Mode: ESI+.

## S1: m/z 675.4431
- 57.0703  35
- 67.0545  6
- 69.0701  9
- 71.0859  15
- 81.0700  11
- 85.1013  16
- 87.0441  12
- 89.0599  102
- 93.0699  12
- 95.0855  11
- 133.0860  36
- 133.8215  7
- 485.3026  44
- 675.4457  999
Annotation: Fragments with one fitting formula: 93.0699 C7H9+, 89.0599 C4H9O2+, 85.1013 C6H13+, 71.0859 C5H11+, 57.0703 C4H9+. It comes off at 529 s.

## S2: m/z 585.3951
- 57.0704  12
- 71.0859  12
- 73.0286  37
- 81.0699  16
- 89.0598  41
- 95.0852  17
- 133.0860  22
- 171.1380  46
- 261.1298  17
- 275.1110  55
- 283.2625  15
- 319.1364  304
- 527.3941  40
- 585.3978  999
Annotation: Tentatively CCCCCCCCCCCCCCCCCC(=O)OCCOCCOCCOCCOCCOCC(=O)O or a related isomer (C30H58O9, [M+Na]+). This scan alone may not settle the call. Confidence 0.62. It comes off at 530 s.
Ranked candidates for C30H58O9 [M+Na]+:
- 0.62 CCCCCCCCCCCCCCCCCC(=O)OCCOCCOCCOCCOCCOCC(=O)O
- 0.38 other

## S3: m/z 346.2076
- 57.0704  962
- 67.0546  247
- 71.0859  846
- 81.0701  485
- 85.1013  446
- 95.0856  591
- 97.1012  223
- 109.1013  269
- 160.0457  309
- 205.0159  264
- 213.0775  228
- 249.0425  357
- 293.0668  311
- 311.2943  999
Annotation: Fragments with one fitting formula: 95.0856 C7H11+, 85.1013 C6H13+, 81.0701 C6H9+, 71.0859 C5H11+, 57.0704 C4H9+. It comes off at 531 s.

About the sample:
Instrument: Q Exactive
Study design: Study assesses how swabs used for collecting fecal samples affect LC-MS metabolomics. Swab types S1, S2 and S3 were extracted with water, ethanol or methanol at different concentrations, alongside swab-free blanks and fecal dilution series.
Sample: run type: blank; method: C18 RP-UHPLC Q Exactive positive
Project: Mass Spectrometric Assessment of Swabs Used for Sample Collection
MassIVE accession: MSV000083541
